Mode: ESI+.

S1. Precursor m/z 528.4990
{"peak_list": [[78.9872,7.7],[90.9734,12.2],[95.0840,5.8],[98.1037,5.8],[116.0706,4.4],[147.0012,6.2],[166.0535,7.5],[184.0773,6.6],[185.0465,6.2],[186.8849,7.1],[192.0065,4.8],[208.0740,5.1],[209.0117,5.0],[217.9042,5.7],[222.1497,4.8],[223.0951,5.0],[228.9109,5.0],[237.2373,9.3],[242.2514,5.1],[280.1524,6.6],[283.2639,100.0,"C18H35O2+"],[284.2636,9.9],[284.9924,5.0],[285.3098,6.8],[286.2661,4.5],[305.8510,4.6],[306.9912,5.1],[353.1333,4.4],[354.1905,5.7],[385.1882,4.6],[393.2950,6.4],[425.1623,4.4],[454.3239,8.1],[495.2144,4.8],[525.2779,5.1],[526.3666,5.0]]}
Annotation: Best ion formula, uncertain: C32H66NO4+. Class: Fatty Acyls. RT = 408 s.
Candidates for C32H62O4 [M+NH4]+, with the chance of each: ethyl 12-dodecanoyloxyoctadecanoate, CCCCCCCCCCCC(=O)OC(CCCCCC)CCCCCCCCCCC(=O)OCC: 0.08 | 4-tetradecanoyloxybutyl tetradecanoate, CCCCCCCCCCCCCC(=O)OCCCCOC(=O)CCCCCCCCCCCCC: 0.07 | 3-tetradecanoyloxybutyl tetradecanoate, CCCCCCCCCCCCCC(=O)OCCC(C)OC(=O)CCCCCCCCCCCCC: 0.05 | 5-dodecanoyloxyoctan-4-yl dodecanoate, CCCCCCCCCCCC(=O)OC(CCC)C(CCC)OC(=O)CCCCCCCCCCC: 0.04 | (2-methyl-3-tetradecanoyloxypropyl) tetradecanoate, CCCCCCCCCCCCCC(=O)OCC(C)COC(=O)CCCCCCCCCCCCC: 0.04 | none of these: 0.72

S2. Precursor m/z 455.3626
{"peak_list": [[80.9456,5.8],[97.0259,6.2],[106.0632,5.9],[144.0811,23.9,"C10H10N+"],[146.0969,6.0,"C10H12N+"],[149.1330,6.8,"C11H17+"],[167.0752,7.8],[168.0827,11.9],[170.1014,12.2],[172.9629,5.4],[182.0963,9.1,"C13H12N+"],[189.0757,5.9],[200.0758,9.4],[210.0945,15.8],[210.1874,5.4],[211.0950,10.5],[213.0856,6.3],[214.0854,13.1,"C13H12NO2+"],[219.2036,5.5],[230.2534,8.3],[353.3093,6.2],[378.3221,15.4,"C23H42N2O2+•"],[379.3245,5.7],[382.3453,40.3,"C27H44N+"],[383.3476,17.7],[392.3299,19.1,"C28H42N+"],[393.3341,7.4],[396.3338,6.4],[400.8627,5.9],[407.3479,8.9],[420.3291,6.2],[438.3376,100.0,"C29H44NO2+"],[439.3474,15.3],[440.3407,9.1],[452.2710,6.0],[453.3567,6.2]]}
Annotation: Likely formula C29H46N2O2 ([M+H]+, ion C29H47N2O2+). RT = 398 s.
Candidates for C29H46N2O2 [M+H]+, with the chance of each: CCCCCCCCCCCCCCCCCC1NC(C(=O)O)Cc2c1[nH]c1ccccc21 (in silico): 0.20 | none of these: 0.80

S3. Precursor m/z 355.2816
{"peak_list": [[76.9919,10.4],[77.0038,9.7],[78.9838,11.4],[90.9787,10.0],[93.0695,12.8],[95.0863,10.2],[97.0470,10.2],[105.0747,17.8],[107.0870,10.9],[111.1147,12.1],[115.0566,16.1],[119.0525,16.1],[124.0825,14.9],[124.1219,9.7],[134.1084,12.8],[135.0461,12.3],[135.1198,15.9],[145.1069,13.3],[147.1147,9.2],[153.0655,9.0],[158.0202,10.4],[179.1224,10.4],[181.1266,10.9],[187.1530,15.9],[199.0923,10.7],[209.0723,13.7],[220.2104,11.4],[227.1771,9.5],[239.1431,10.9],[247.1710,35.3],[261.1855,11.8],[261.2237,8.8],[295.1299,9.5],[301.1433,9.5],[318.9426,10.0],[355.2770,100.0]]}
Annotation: Fragments with one fitting formula: 95.0863 C7H11+, 93.0695 C7H9+. RT = 403 s

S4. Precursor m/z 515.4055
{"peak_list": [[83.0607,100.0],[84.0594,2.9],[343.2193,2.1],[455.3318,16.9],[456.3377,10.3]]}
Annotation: Fragments with one fitting formula: 83.0607 C4H7N2+. Candidate ion formulas, none certain: C28H55N2O6+, score 0.08. RT = 402 s

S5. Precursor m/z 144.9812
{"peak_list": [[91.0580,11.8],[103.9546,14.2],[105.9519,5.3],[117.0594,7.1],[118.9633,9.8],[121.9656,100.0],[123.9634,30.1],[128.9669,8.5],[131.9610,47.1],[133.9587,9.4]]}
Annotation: Likely inorganic or metal-containing ion. RT = 421 s

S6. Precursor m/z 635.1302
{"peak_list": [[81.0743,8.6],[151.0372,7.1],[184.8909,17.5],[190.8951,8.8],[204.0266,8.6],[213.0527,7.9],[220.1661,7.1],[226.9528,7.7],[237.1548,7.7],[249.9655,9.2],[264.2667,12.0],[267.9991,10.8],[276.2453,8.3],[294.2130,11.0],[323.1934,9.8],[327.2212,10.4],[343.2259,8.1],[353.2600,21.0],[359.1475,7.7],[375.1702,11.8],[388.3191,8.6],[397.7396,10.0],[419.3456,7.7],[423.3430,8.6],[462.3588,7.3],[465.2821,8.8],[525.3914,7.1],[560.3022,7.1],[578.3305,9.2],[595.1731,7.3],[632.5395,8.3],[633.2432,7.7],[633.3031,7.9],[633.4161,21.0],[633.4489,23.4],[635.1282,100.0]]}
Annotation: Likely inorganic or metal-containing ion. This scan alone may not settle the call. RT = 416 s

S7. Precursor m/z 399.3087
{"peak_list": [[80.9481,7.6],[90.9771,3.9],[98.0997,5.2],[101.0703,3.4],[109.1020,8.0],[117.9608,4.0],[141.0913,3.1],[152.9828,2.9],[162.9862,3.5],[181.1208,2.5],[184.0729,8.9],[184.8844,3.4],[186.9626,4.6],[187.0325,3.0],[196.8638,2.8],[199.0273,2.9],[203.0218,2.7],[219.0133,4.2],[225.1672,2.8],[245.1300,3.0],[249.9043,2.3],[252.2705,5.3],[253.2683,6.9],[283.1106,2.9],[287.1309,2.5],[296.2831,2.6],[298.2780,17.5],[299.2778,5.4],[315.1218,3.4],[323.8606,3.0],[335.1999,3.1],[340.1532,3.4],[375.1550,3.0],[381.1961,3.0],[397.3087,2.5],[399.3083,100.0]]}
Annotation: Fragments with one fitting formula: 141.0913 C8H13O2+, 109.1020 C8H13+, 101.0703 C4H9N2O+. RT = 413 s

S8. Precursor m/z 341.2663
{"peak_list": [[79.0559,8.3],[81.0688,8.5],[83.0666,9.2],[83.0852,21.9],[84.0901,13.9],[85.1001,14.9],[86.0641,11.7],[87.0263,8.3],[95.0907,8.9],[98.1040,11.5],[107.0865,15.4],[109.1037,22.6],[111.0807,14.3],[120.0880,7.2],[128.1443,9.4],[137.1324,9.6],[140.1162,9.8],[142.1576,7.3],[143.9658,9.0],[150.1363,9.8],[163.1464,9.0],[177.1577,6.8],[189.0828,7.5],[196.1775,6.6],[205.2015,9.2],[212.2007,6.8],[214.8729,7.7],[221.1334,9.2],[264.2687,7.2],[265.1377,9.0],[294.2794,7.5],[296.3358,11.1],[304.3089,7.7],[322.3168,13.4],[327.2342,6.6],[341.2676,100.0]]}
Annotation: Best ion formula, uncertain: C20H37O4+. This scan alone may not settle the call. RT = 405 s

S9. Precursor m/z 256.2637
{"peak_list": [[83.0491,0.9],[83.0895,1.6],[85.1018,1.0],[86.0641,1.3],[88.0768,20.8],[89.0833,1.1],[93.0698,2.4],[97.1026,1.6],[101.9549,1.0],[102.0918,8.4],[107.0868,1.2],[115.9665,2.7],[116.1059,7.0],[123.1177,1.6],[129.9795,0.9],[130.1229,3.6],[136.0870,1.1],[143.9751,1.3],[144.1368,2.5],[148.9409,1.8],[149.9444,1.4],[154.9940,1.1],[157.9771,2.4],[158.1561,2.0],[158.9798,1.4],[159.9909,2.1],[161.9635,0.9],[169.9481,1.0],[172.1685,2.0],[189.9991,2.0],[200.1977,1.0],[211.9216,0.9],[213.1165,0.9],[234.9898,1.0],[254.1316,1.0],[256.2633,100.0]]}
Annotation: Likely formula C16H33NO ([M+H]+, ion C16H34NO+). RT = 415 s

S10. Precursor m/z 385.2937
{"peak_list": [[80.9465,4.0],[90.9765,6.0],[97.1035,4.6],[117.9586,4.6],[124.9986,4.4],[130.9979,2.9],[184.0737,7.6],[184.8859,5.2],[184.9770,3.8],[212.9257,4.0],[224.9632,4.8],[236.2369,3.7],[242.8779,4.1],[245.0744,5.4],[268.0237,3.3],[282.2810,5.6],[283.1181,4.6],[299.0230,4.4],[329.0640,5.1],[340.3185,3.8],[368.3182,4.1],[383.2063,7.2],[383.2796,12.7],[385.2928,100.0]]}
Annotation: Likely siloxane background ion. This scan alone may not settle the call. RT = 405 s

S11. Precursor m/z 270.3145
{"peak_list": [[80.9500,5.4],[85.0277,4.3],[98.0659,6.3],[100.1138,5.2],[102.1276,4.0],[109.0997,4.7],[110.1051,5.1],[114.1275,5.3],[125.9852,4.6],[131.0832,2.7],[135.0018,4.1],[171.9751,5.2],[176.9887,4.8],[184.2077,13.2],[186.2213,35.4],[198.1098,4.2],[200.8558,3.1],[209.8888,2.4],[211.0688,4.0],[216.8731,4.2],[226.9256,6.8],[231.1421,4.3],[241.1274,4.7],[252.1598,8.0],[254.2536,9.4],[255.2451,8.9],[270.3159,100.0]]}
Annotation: Best ion formula, uncertain: C18H40N+. RT = 399 s

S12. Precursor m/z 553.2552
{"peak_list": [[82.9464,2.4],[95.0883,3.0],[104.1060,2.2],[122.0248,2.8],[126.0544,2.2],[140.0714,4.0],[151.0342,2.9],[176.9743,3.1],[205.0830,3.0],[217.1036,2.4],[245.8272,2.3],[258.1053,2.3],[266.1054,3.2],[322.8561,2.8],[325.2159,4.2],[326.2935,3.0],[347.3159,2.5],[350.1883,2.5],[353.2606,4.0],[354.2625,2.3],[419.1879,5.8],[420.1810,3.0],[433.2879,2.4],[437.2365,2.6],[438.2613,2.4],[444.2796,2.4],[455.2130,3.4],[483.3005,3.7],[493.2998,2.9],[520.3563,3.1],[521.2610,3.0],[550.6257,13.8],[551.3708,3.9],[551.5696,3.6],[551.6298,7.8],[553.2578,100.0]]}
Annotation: Fragments with one fitting formula: 140.0714 C7H10NO2+, 104.1060 C5H14NO+. Commonly read as 104.1060 (choline), though other structures fit. RT = 415 s

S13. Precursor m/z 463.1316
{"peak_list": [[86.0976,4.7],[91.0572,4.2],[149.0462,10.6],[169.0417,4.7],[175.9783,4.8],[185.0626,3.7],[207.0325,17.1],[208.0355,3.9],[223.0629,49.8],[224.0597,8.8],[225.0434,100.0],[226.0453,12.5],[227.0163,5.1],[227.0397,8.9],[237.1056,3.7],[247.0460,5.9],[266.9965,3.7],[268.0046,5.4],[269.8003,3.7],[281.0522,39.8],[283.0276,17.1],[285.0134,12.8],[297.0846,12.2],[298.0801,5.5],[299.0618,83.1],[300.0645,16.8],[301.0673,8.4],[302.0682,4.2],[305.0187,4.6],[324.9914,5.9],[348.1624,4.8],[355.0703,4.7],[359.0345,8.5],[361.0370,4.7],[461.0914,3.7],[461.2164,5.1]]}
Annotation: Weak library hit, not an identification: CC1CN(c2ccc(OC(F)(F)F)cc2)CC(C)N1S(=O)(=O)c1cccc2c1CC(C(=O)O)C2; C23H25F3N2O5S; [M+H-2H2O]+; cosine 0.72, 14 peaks. RT = 410 s

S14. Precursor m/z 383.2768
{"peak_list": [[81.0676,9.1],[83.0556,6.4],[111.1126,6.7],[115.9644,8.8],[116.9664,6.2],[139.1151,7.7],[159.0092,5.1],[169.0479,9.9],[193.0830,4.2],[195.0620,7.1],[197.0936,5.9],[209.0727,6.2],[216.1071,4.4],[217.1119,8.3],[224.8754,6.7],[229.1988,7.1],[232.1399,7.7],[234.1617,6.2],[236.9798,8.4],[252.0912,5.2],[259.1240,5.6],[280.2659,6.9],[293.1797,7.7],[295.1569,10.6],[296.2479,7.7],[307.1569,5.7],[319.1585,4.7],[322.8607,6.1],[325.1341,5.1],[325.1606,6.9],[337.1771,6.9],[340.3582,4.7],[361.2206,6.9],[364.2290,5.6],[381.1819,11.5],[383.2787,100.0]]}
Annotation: Best ion formula, uncertain: C22H39O5+. This scan alone may not settle the call. RT = 416 s

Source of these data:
Sample origin: Parabacteroides merdae
Mass spectrometer: maXis
Run details: medium: fecal culture medium with bile salts; method: polar C18 reverse phase, positive ESI, maXis Q-ToF; time: 72 h anaerobic incubation; strain: Parabacteroides merdae CL03T12C32; material: bacterial culture; extract: methanol
Study: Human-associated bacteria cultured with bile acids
